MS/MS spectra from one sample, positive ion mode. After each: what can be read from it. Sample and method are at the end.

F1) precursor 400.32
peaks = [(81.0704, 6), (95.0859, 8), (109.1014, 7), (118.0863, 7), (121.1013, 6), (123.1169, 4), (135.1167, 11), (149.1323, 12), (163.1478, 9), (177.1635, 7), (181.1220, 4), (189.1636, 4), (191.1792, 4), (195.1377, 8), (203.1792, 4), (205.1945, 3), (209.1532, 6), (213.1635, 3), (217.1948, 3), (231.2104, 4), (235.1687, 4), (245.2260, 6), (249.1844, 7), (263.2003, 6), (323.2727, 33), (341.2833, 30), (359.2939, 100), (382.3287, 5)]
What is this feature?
By mass alone: 163.1478 C12H19+, 149.1323 C11H17+, 135.1167 C10H15+, 121.1013 C9H13+, 118.0863 C5H12NO2+, 109.1014 C8H13+, 95.0859 C7H11+, 81.0704 C6H9+. Eluted at 7.0 min.

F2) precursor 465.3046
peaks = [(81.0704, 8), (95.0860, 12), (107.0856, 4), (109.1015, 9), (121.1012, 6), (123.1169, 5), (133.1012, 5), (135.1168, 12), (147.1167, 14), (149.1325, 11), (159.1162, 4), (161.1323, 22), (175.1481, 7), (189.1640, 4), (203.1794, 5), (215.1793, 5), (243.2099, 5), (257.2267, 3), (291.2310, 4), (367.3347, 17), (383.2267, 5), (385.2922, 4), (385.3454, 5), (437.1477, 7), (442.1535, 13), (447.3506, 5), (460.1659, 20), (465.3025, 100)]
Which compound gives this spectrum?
By mass alone: 161.1323 C12H17+, 159.1162 C12H15+, 149.1325 C11H17+, 147.1167 C11H15+, 135.1168 C10H15+, 133.1012 C10H13+, 123.1169 C9H15+, 121.1012 C9H13+, 109.1015 C8H13+, 107.0856 C8H11+, 95.0860 C7H11+, 81.0704 C6H9+. Eluted at 6.7 min.

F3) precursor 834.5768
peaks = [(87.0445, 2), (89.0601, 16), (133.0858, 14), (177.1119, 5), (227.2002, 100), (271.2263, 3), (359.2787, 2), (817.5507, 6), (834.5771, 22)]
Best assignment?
By mass alone: 133.0858 C6H13O3+, 89.0601 C4H9O2+. Commonly read as 89.0601 (polyethylene glycol unit), though other structures fit. Eluted at 6.9 min.

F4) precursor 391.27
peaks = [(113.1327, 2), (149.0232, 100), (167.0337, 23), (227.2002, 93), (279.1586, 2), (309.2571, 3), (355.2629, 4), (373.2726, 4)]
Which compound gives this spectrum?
No annotation. Eluted at 7.0 min.

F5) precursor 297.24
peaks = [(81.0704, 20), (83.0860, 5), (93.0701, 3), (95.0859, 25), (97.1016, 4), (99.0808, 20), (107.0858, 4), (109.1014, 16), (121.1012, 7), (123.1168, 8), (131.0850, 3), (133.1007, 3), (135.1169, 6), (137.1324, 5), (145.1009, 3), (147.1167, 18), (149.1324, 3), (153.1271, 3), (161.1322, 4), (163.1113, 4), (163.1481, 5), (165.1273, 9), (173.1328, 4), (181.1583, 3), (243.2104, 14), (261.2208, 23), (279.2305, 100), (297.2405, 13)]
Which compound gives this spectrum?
By mass alone: 95.0859 C7H11+, 81.0704 C6H9+. Eluted at 7.0 min.

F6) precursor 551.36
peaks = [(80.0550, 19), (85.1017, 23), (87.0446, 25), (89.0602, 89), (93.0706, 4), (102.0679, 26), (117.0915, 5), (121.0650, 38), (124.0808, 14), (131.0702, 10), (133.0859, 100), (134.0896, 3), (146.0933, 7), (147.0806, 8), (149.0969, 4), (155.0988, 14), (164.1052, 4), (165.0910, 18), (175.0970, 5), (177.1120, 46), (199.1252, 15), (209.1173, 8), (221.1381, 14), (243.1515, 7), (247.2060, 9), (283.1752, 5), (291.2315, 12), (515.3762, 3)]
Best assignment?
By mass alone: 133.0859 C6H13O3+, 131.0702 C6H11O3+, 121.0650 C8H9O+, 117.0915 C6H13O2+, 89.0602 C4H9O2+, 87.0446 C4H7O2+, 85.1017 C6H13+. Commonly read as 133.0859 (polyethylene glycol unit), 89.0602 (polyethylene glycol unit), though other structures fit. Eluted at 7.0 min.

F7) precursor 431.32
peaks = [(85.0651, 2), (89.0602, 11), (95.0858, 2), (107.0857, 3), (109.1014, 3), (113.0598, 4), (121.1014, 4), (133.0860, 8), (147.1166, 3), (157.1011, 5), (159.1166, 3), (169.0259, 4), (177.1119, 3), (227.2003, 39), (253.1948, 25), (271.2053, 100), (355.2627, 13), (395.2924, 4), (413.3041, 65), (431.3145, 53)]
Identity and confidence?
By mass alone: 157.1011 C12H13+, 133.0860 C6H13O3+, 89.0602 C4H9O2+. Eluted at 7.0 min.

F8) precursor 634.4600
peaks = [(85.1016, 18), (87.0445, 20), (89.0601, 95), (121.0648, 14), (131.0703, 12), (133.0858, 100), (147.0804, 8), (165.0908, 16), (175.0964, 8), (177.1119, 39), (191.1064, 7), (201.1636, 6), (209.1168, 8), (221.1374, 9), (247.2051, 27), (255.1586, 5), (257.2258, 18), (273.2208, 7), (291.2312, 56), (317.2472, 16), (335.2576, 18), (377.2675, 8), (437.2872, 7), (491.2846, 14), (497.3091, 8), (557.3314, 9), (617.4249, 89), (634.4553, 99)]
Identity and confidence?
By mass alone: 133.0858 C6H13O3+, 131.0703 C6H11O3+, 121.0648 C8H9O+, 89.0601 C4H9O2+, 87.0445 C4H7O2+, 85.1016 C6H13+. Commonly read as 133.0858 (polyethylene glycol unit), 89.0601 (polyethylene glycol unit), though other structures fit. Eluted at 7.1 min.

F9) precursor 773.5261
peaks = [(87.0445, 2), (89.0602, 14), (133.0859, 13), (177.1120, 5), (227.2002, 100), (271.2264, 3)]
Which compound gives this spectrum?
By mass alone: 133.0859 C6H13O3+, 89.0602 C4H9O2+. Eluted at 6.9 min.

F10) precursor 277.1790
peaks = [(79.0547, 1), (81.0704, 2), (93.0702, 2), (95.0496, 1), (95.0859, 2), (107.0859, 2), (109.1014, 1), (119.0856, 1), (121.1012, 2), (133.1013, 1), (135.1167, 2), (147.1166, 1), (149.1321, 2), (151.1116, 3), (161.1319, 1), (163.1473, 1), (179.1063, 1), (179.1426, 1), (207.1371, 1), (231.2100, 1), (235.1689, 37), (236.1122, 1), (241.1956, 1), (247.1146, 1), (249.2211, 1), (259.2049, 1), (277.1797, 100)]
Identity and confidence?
By mass alone: 151.1116 C10H15O+, 135.1167 C10H15+, 121.1012 C9H13+, 95.0859 C7H11+, 93.0702 C7H9+, 81.0704 C6H9+. Eluted at 6.8 min.

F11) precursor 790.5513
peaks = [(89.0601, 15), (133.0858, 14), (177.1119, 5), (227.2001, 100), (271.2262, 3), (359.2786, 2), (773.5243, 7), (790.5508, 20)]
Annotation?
By mass alone: 133.0858 C6H13O3+, 89.0601 C4H9O2+. Commonly read as 89.0601 (polyethylene glycol unit), though other structures fit. Eluted at 6.9 min.

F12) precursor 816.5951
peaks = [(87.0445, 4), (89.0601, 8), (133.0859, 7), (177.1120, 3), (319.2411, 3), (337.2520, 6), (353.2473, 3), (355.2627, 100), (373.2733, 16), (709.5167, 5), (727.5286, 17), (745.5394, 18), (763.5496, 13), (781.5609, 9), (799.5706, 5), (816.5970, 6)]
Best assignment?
By mass alone: 133.0859 C6H13O3+, 89.0601 C4H9O2+. Eluted at 6.8 min.

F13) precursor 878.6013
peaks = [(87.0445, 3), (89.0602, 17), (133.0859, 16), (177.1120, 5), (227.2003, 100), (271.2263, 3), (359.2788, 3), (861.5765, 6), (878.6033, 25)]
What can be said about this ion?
By mass alone: 133.0859 C6H13O3+, 89.0602 C4H9O2+. Commonly read as 133.0859 (polyethylene glycol unit), 89.0602 (polyethylene glycol unit), though other structures fit. Eluted at 6.9 min.

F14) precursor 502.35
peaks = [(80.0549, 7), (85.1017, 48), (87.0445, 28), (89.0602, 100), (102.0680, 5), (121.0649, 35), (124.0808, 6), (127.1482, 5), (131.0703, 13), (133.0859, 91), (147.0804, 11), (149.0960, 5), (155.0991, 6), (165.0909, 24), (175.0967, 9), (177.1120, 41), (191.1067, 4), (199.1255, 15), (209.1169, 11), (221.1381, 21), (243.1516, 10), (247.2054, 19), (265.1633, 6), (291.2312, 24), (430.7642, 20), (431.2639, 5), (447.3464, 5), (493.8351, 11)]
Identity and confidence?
By mass alone: 133.0859 C6H13O3+, 131.0703 C6H11O3+, 127.1482 C9H19+, 121.0649 C8H9O+, 89.0602 C4H9O2+, 87.0445 C4H7O2+, 85.1017 C6H13+. Commonly read as 133.0859 (polyethylene glycol unit), 89.0602 (polyethylene glycol unit), though other structures fit. Eluted at 7.0 min.

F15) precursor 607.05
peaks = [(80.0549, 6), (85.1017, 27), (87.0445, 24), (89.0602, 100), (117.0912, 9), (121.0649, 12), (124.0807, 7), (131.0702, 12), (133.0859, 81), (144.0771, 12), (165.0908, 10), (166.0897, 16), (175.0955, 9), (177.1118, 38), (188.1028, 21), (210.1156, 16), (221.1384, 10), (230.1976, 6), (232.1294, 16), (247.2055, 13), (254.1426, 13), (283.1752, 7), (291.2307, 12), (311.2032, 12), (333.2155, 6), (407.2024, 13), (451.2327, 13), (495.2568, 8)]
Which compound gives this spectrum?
By mass alone: 144.0771 C5H10N3O2+, 133.0859 C6H13O3+, 131.0702 C6H11O3+, 121.0649 C8H9O+, 117.0912 C6H13O2+, 89.0602 C4H9O2+, 87.0445 C4H7O2+, 85.1017 C6H13+. Commonly read as 133.0859 (polyethylene glycol unit), 89.0602 (polyethylene glycol unit), though other structures fit. Eluted at 6.8 min.

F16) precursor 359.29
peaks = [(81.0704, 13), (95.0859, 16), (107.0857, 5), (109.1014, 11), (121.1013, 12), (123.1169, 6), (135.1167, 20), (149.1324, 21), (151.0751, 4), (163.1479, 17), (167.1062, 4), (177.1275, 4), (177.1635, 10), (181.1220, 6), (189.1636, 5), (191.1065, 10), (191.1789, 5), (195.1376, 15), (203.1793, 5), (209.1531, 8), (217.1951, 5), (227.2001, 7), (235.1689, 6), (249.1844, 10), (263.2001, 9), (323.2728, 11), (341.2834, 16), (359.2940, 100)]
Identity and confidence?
By mass alone: 163.1479 C12H19+, 149.1324 C11H17+, 135.1167 C10H15+, 123.1169 C9H15+, 121.1013 C9H13+, 109.1014 C8H13+, 107.0857 C8H11+, 95.0859 C7H11+, 81.0704 C6H9+. Eluted at 7.0 min.

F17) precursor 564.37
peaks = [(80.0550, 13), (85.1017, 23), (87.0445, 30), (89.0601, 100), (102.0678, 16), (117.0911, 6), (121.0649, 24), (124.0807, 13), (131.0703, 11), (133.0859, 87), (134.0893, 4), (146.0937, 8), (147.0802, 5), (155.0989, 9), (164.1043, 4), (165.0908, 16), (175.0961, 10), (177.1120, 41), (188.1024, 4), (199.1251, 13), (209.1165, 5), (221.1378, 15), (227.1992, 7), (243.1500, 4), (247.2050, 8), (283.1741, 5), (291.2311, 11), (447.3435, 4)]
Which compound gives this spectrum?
By mass alone: 133.0859 C6H13O3+, 131.0703 C6H11O3+, 121.0649 C8H9O+, 117.0911 C6H13O2+, 89.0601 C4H9O2+, 87.0445 C4H7O2+, 85.1017 C6H13+. Commonly read as 133.0859 (polyethylene glycol unit), 89.0601 (polyethylene glycol unit), though other structures fit. Eluted at 6.8 min.

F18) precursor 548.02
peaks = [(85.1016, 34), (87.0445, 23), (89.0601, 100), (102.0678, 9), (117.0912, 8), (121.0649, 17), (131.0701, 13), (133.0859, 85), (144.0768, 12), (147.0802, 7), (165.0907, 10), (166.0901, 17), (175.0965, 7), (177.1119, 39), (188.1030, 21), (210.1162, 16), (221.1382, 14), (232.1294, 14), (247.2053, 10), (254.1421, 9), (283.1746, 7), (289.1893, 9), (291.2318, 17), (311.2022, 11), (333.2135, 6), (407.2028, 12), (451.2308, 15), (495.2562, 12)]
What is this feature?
By mass alone: 144.0768 C5H10N3O2+, 133.0859 C6H13O3+, 131.0701 C6H11O3+, 121.0649 C8H9O+, 117.0912 C6H13O2+, 89.0601 C4H9O2+, 87.0445 C4H7O2+, 85.1016 C6H13+. Commonly read as 133.0859 (polyethylene glycol unit), 89.0601 (polyethylene glycol unit), though other structures fit. Eluted at 6.8 min.

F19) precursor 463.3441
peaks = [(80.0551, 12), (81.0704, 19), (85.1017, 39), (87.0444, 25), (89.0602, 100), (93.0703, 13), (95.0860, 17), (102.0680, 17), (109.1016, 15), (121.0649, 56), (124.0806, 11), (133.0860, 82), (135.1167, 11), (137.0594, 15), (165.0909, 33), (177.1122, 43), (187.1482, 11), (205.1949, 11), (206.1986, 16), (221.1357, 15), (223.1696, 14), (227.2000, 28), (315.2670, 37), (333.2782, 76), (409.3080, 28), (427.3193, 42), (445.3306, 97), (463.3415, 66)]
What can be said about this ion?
By mass alone: 135.1167 C10H15+, 133.0860 C6H13O3+, 121.0649 C8H9O+, 109.1016 C8H13+, 95.0860 C7H11+, 93.0703 C7H9+, 89.0602 C4H9O2+, 87.0444 C4H7O2+, 85.1017 C6H13+, 81.0704 C6H9+. Commonly read as 133.0860 (polyethylene glycol unit), 89.0602 (polyethylene glycol unit), though other structures fit. Eluted at 7.0 min.

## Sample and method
Organism: Homo sapiens
MS platform: Q Exactive
This injection: material: feces; method: Q Exactive
Project: AMG SeedGrant
